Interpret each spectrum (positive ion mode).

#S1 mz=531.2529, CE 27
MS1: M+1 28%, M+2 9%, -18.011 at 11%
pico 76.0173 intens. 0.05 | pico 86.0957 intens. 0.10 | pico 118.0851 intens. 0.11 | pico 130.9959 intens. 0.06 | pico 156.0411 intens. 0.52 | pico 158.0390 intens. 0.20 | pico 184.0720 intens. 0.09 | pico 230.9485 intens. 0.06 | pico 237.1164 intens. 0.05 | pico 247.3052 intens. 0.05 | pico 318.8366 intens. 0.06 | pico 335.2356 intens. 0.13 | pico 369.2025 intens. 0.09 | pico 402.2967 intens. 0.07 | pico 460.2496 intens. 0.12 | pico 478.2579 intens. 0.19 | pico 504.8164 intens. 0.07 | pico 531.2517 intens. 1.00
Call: By mass alone: 118.0851 C5H12NO2+, 86.0957 C5H12N+. It comes off at 47 s.

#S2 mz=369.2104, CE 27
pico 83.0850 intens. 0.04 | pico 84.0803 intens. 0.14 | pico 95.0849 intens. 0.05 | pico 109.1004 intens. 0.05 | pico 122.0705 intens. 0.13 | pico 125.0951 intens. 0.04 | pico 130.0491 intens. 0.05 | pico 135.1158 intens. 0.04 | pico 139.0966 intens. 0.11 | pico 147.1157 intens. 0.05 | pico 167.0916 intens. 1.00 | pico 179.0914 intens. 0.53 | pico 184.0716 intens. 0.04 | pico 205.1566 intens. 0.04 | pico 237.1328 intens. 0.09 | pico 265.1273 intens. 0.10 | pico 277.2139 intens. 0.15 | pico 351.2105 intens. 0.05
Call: By mass alone: 167.0916 C7H11N4O+, 139.0966 C6H11N4+, 130.0491 C5H8NO3+, 122.0705 C6H8N3+, 109.1004 C8H13+, 95.0849 C7H11+, 84.0803 C5H10N+. The spectrum may be mixed. It comes off at 47 s.

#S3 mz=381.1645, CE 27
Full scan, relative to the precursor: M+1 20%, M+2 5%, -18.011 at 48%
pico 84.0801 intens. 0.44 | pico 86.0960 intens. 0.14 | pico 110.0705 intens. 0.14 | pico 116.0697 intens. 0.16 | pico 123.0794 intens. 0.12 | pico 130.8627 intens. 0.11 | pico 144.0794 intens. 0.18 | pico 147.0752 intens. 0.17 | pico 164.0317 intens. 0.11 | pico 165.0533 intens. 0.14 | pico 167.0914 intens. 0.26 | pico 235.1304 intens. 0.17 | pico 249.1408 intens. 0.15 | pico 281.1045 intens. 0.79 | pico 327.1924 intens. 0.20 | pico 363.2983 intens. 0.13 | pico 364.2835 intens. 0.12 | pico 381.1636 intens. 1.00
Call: By mass alone: 147.0752 C5H11N2O3+, 144.0794 C10H10N+, 123.0794 C8H11O+, 116.0697 C5H10NO2+, 110.0705 C5H8N3+, 86.0960 C5H12N+, 84.0801 C5H10N+. Commonly read as 110.0705 (histidine immonium), 86.0960 (leucine or isoleucine immonium), 84.0801 (lysine or pipecolate immonium), though other structures fit. It comes off at 47 s.

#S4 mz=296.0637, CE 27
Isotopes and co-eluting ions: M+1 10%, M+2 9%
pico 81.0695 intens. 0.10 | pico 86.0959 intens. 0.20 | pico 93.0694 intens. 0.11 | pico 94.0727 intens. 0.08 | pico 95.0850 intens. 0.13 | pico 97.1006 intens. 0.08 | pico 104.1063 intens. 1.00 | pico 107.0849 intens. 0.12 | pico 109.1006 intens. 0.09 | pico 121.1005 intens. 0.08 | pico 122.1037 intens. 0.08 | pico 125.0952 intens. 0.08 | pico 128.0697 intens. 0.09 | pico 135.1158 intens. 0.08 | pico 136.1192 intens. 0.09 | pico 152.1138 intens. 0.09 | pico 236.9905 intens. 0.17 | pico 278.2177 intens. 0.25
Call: By mass alone: 128.0697 C6H10NO2+, 104.1063 C5H14NO+, 95.0850 C7H11+, 93.0694 C7H9+, 86.0959 C5H12N+, 81.0695 C6H9+. Commonly read as 104.1063 (choline), 86.0959 (leucine or isoleucine immonium), though other structures fit. Tentative formulas, best first: C14H19BrNO+ (69% of fragment height). It comes off at 48 s.

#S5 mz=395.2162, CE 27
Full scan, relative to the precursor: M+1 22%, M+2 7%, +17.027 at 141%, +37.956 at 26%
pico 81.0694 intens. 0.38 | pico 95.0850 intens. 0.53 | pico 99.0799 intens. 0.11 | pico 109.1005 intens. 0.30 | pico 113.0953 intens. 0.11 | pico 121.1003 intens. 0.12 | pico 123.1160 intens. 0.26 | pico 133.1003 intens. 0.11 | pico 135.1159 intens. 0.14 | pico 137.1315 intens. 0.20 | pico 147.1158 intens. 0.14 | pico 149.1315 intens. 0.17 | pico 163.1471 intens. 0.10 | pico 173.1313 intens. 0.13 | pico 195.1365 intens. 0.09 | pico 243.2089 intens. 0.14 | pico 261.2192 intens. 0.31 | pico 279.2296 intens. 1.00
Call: By mass alone: 173.1313 C13H17+, 163.1471 C12H19+, 149.1315 C11H17+, 147.1158 C11H15+, 137.1315 C10H17+, 135.1159 C10H15+, 133.1003 C10H13+, 123.1160 C9H15+, 121.1003 C9H13+, 113.0953 C7H13O+, 109.1005 C8H13+, 99.0799 C6H11O+, 95.0850 C7H11+, 81.0694 C6H9+. It comes off at 48 s.

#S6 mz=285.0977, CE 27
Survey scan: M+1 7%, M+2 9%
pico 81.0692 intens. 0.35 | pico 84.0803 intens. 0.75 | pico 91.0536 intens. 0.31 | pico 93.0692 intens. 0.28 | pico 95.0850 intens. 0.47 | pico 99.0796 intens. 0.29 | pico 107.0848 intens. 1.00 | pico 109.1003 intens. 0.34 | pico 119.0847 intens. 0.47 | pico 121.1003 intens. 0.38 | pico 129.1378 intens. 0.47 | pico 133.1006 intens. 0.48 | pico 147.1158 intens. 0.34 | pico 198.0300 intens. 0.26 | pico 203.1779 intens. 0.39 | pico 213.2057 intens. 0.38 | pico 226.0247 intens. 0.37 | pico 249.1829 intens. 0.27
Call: By mass alone: 147.1158 C11H15+, 133.1006 C10H13+, 121.1003 C9H13+, 119.0847 C9H11+, 109.1003 C8H13+, 107.0848 C8H11+, 99.0796 C6H11O+, 95.0850 C7H11+, 93.0692 C7H9+, 91.0536 C7H7+, 84.0803 C5H10N+, 81.0692 C6H9+. Commonly read as 91.0536 (benzyl or tropylium), 84.0803 (lysine or pipecolate immonium), though other structures fit. It comes off at 49 s.

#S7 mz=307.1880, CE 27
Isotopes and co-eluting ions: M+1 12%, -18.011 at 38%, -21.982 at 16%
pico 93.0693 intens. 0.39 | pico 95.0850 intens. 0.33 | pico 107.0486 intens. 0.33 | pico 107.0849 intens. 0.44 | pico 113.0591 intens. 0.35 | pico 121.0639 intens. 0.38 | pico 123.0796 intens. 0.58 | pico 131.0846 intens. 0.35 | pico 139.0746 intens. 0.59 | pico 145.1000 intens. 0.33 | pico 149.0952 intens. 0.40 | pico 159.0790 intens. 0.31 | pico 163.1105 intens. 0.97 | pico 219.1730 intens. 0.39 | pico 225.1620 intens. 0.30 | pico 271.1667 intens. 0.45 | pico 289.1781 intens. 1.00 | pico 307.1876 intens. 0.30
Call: By mass alone: 163.1105 C11H15O+, 149.0952 C10H13O+, 145.1000 C11H13+, 131.0846 C10H11+, 123.0796 C8H11O+, 121.0639 C8H9O+, 113.0591 C6H9O2+, 107.0849 C8H11+, 107.0486 C7H7O+, 95.0850 C7H11+, 93.0693 C7H9+. It comes off at 49 s.

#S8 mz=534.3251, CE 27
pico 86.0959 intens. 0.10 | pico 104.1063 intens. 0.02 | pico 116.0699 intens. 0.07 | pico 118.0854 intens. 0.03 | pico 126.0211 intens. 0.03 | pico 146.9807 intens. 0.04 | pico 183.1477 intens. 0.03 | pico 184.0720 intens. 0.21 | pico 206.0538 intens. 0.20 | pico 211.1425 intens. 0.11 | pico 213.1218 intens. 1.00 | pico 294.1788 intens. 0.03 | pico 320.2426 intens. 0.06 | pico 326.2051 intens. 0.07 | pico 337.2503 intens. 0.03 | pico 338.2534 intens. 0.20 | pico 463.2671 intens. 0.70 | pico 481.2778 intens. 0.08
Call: Ion formula probably C26H48NO10+. This spectrum alone may not be enough to confirm it. Much of the strong signal is not assigned to this ion. The spectrum may be mixed. It comes off at 49 s.

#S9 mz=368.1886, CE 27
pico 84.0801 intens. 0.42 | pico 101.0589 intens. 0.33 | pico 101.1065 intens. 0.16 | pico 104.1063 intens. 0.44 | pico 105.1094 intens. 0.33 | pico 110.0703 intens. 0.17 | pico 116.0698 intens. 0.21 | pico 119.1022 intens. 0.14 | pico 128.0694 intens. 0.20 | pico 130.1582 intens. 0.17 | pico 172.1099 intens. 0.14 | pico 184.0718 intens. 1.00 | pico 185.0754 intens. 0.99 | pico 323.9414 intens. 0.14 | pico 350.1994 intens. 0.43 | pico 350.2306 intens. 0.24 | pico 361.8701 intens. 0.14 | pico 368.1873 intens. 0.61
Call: By mass alone: 130.1582 C8H20N+, 116.0698 C5H10NO2+, 110.0703 C5H8N3+, 104.1063 C5H14NO+, 101.1065 C5H13N2+, 101.0589 C5H9O2+, 84.0801 C5H10N+. Commonly read as 110.0703 (histidine immonium), 104.1063 (choline), 84.0801 (lysine or pipecolate immonium), though other structures fit. It comes off at 51 s.

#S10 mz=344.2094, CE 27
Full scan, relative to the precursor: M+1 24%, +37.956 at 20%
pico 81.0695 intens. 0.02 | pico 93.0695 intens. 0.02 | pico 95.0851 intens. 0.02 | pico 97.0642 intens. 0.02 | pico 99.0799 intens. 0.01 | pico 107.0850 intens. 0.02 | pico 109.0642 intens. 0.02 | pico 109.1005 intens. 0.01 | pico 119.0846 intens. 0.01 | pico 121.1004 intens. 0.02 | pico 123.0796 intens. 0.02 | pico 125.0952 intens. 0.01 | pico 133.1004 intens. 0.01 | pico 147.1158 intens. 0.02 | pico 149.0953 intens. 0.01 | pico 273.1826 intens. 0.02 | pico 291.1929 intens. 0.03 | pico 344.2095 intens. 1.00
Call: By mass alone: 149.0953 C10H13O+, 147.1158 C11H15+, 133.1004 C10H13+, 125.0952 C8H13O+, 123.0796 C8H11O+, 121.1004 C9H13+, 119.0846 C9H11+, 109.1005 C8H13+, 109.0642 C7H9O+, 107.0850 C8H11+, 99.0799 C6H11O+, 97.0642 C6H9O+, 95.0851 C7H11+, 93.0695 C7H9+, 81.0695 C6H9+. It comes off at 51 s.

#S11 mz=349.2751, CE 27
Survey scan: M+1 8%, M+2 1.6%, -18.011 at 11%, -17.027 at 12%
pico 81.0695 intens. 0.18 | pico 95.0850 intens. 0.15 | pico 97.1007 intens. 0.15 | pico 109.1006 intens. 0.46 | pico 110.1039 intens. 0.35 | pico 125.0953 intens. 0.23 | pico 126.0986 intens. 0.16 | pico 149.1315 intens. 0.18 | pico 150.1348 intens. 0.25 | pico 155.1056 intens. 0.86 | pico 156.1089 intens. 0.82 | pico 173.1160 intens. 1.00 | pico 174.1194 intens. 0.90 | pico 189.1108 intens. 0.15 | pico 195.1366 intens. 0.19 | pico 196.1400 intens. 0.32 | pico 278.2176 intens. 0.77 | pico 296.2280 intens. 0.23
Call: By mass alone: 149.1315 C11H17+, 125.0953 C8H13O+, 109.1006 C8H13+, 97.1007 C7H13+, 95.0850 C7H11+, 81.0695 C6H9+. It comes off at 51 s.

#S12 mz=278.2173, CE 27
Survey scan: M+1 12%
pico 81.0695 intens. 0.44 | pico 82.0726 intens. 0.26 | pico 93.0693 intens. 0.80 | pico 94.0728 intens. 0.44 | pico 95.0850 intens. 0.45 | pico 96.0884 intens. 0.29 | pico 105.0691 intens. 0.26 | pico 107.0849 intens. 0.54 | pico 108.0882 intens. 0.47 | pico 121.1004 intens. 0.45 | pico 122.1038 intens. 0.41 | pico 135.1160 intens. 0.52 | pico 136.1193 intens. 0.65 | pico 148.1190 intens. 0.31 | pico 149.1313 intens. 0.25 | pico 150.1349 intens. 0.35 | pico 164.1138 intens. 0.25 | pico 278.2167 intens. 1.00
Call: Not annotated. It comes off at 51 s.

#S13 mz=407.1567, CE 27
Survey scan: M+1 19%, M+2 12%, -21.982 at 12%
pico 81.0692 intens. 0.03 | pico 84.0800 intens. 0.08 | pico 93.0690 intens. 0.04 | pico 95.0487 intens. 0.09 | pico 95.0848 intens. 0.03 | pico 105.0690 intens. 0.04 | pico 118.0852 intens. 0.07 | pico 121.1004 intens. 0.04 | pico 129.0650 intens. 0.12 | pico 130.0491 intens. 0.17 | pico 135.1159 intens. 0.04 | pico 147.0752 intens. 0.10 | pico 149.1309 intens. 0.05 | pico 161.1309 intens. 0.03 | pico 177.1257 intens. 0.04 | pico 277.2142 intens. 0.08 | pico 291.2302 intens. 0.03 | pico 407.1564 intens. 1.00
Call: By mass alone: 161.1309 C12H17+, 149.1309 C11H17+, 147.0752 C5H11N2O3+, 135.1159 C10H15+, 130.0491 C5H8NO3+, 129.0650 C5H9N2O2+, 121.1004 C9H13+, 118.0852 C5H12NO2+, 105.0690 C8H9+, 95.0848 C7H11+, 95.0487 C6H7O+, 93.0690 C7H9+, 84.0800 C5H10N+, 81.0692 C6H9+. Commonly read as 84.0800 (lysine or pipecolate immonium), though other structures fit. Tentative formulas, best first: C18H23N4O7+ (86% of fragment height). It comes off at 52 s.

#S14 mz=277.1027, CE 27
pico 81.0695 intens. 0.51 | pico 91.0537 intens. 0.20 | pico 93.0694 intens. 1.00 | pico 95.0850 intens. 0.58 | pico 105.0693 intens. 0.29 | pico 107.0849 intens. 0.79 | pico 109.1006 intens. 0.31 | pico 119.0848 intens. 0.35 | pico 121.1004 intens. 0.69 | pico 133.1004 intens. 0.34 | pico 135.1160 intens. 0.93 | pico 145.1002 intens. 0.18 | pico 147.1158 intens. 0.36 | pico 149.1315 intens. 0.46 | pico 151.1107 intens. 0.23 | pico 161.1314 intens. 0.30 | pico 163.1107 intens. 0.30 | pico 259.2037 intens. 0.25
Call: By mass alone: 163.1107 C11H15O+, 151.1107 C10H15O+, 149.1315 C11H17+, 147.1158 C11H15+, 145.1002 C11H13+, 135.1160 C10H15+, 133.1004 C10H13+, 121.1004 C9H13+, 119.0848 C9H11+, 109.1006 C8H13+, 107.0849 C8H11+, 105.0693 C8H9+, 95.0850 C7H11+, 93.0694 C7H9+, 91.0537 C7H7+, 81.0695 C6H9+. Commonly read as 91.0537 (benzyl or tropylium), though other structures fit. Tentative formulas, best first: C12H22O3PS+ (96% of fragment height). The spectrum may be mixed. It comes off at 53 s.

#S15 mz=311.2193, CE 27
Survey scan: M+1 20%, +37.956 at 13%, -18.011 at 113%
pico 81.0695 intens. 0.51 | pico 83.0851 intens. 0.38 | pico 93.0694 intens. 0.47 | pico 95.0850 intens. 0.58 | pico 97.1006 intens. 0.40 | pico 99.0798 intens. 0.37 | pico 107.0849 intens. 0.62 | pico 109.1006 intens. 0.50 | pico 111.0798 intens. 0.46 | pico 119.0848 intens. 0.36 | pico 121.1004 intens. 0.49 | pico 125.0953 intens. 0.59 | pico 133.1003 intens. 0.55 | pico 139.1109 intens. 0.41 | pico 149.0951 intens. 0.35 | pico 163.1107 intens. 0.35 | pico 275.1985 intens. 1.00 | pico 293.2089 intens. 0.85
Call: Ion formula probably C16H32NaO4+. This spectrum alone may not be enough to confirm it. Confidence 0.56. It comes off at 54 s.
Fragment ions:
  81.0695 = C6H9+
  83.0851 = C6H11+
  93.0694 = C7H9+
  95.0850 = C7H11+
  97.1006 = C7H13+
  99.0798 = C6H11O+
  107.0849 = C8H11+
  109.1006 = C8H13+
  111.0798 = C7H11O+
  119.0848 = C9H11+
  121.1004 = C9H13+
  125.0953 = C8H13O+
  133.1003 = C10H13+
  139.1109 = C9H15O+
  149.0951 = C10H13O+
  163.1107 = C11H15O+

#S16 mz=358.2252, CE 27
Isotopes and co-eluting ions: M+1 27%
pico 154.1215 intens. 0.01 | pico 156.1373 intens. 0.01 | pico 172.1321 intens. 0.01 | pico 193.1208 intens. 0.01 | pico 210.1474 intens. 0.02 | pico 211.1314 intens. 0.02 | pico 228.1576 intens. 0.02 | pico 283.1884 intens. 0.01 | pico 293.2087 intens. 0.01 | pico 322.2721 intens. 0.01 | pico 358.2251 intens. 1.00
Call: By mass alone: 172.1321 C9H18NO2+, 156.1373 C9H18NO+, 154.1215 C9H16NO+. It comes off at 54 s.

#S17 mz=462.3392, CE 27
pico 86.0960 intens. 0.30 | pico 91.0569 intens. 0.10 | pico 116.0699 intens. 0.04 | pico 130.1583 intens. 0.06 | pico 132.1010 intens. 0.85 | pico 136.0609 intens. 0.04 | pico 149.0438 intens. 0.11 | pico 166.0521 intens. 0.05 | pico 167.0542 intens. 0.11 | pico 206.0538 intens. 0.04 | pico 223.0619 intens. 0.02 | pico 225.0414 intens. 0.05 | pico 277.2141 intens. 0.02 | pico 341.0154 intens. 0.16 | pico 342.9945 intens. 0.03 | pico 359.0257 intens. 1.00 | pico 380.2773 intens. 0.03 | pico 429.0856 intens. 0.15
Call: Reads as siloxane background ion. Confidence 0.95. The spectrum may be mixed. It comes off at 55 s.

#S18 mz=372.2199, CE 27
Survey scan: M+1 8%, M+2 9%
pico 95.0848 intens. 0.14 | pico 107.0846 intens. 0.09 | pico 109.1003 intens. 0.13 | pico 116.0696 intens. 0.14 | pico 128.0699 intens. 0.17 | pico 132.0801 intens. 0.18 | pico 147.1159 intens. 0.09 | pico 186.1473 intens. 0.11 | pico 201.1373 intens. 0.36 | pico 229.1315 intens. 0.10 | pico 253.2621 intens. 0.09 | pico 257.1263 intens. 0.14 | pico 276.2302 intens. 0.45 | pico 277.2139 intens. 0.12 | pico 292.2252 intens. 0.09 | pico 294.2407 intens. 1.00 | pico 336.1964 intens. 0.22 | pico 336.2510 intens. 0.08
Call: Losses from the precursor: 2 H2O to 336.1964. By mass alone: 147.1159 C11H15+, 132.0801 C9H10N+, 128.0699 C6H10NO2+, 116.0696 C5H10NO2+, 109.1003 C8H13+, 107.0846 C8H11+, 95.0848 C7H11+. It comes off at 55 s.

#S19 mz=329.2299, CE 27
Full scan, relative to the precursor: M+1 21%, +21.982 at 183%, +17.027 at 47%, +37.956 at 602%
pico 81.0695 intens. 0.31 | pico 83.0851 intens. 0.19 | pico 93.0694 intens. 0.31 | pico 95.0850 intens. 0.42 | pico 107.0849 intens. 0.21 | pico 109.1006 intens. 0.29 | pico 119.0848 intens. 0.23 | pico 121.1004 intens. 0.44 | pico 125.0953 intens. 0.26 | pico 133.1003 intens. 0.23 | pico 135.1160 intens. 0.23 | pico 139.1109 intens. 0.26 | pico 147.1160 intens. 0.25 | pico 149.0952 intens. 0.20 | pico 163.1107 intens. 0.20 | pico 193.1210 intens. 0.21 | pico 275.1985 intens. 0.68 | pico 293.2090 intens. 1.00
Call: By mass alone: 147.1160 C11H15+, 139.1109 C9H15O+, 135.1160 C10H15+, 133.1003 C10H13+, 125.0953 C8H13O+, 121.1004 C9H13+, 119.0848 C9H11+, 109.1006 C8H13+, 107.0849 C8H11+, 95.0850 C7H11+, 93.0694 C7H9+, 83.0851 C6H11+, 81.0695 C6H9+. It comes off at 56 s.

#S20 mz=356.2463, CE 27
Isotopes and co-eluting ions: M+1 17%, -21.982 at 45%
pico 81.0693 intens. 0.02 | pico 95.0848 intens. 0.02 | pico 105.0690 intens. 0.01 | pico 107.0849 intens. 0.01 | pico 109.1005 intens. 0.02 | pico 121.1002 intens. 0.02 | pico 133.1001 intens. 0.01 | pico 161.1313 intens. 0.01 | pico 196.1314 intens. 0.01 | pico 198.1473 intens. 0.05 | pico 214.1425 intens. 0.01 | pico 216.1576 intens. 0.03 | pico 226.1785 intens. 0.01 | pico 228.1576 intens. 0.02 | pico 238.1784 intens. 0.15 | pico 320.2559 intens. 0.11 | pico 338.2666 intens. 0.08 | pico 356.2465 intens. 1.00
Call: By mass alone: 161.1313 C12H17+, 133.1001 C10H13+, 121.1002 C9H13+, 109.1005 C8H13+, 107.0849 C8H11+, 105.0690 C8H9+, 95.0848 C7H11+, 81.0693 C6H9+. It comes off at 58 s.

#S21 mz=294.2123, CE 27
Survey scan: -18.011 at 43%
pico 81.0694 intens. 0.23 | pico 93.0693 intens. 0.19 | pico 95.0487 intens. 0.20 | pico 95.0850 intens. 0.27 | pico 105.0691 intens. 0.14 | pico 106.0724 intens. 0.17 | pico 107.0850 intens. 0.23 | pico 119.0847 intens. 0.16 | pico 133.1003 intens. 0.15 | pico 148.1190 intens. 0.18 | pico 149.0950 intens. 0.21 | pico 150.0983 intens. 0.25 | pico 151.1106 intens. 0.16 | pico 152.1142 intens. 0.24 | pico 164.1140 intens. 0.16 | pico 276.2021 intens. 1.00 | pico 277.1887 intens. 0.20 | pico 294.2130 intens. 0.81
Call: By mass alone: 93.0693 C7H9+, 81.0694 C6H9+. It comes off at 58 s.

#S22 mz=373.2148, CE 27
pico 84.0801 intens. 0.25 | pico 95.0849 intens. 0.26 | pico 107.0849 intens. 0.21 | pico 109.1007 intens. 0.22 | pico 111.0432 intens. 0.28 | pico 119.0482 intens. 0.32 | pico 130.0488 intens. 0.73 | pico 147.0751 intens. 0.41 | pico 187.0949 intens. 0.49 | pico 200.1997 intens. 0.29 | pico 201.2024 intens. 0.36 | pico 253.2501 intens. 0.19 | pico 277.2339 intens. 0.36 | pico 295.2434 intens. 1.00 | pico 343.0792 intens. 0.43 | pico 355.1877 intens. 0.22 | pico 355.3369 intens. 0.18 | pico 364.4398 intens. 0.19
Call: By mass alone: 147.0751 C5H11N2O3+, 130.0488 C5H8NO3+, 111.0432 C6H7O2+, 109.1007 C8H13+, 107.0849 C8H11+, 95.0849 C7H11+, 84.0801 C5H10N+. Commonly read as 84.0801 (lysine or pipecolate immonium), though other structures fit. The spectrum may be mixed. It comes off at 58 s.

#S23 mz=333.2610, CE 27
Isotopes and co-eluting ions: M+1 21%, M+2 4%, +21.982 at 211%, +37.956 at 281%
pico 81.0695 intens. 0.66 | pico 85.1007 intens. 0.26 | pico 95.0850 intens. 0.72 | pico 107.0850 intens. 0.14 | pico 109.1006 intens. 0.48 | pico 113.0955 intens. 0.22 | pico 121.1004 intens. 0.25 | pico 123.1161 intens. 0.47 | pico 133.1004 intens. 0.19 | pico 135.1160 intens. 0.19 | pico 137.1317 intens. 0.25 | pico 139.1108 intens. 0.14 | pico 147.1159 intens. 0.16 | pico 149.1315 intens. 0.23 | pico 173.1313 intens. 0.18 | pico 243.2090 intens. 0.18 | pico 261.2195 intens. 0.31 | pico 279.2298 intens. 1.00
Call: By mass alone: 173.1313 C13H17+, 149.1315 C11H17+, 147.1159 C11H15+, 137.1317 C10H17+, 135.1160 C10H15+, 133.1004 C10H13+, 123.1161 C9H15+, 121.1004 C9H13+, 113.0955 C7H13O+, 109.1006 C8H13+, 107.0850 C8H11+, 95.0850 C7H11+, 85.1007 C6H13+, 81.0695 C6H9+. It comes off at 60 s.

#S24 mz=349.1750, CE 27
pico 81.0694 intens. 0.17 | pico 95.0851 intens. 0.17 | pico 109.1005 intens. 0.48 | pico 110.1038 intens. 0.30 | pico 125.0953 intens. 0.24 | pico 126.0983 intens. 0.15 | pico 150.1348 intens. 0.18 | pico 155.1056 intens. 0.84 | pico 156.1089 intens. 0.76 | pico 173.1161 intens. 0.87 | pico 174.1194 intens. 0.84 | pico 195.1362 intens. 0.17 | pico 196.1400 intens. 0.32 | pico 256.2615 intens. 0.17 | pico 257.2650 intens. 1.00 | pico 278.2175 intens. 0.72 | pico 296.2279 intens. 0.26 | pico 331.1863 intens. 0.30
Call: By mass alone: 173.1161 C9H17O3+, 155.1056 C9H15O2+, 125.0953 C8H13O+, 109.1005 C8H13+, 95.0851 C7H11+, 81.0694 C6H9+. The spectrum may be mixed. It comes off at 60 s.

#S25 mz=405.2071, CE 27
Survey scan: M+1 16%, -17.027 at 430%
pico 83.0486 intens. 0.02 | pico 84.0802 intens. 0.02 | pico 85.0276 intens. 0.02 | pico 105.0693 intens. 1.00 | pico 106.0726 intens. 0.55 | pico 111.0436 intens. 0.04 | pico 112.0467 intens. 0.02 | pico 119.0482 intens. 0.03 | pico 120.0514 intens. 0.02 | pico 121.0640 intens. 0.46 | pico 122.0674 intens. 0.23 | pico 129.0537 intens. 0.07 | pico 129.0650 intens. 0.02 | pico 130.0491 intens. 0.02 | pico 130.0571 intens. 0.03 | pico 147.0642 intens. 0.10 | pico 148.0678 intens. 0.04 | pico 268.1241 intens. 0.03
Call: By mass alone: 129.0537 C6H9O3+, 121.0640 C8H9O+, 105.0693 C8H9+. It comes off at 60 s.

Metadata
Organism or sample type: Helicoverpa armigera
Acquired on: Thermo Fusion Tribrid Orbitrap
Study design: Helicoverpa armigera larvae were fed an artificial diet with or without a recombinant Capsicum annuum protease inhibitor (rCanPI-7). Whole larvae were sampled at early, mid and late response times for lipidomics to study metabolic and lipid adaptation to dietary protease inhibitor stress.
Material: whole larvae
Treatment: artificial diet (control)
Medium: artificial diet
Method: positive mode
Time: late response (48 h)
Project: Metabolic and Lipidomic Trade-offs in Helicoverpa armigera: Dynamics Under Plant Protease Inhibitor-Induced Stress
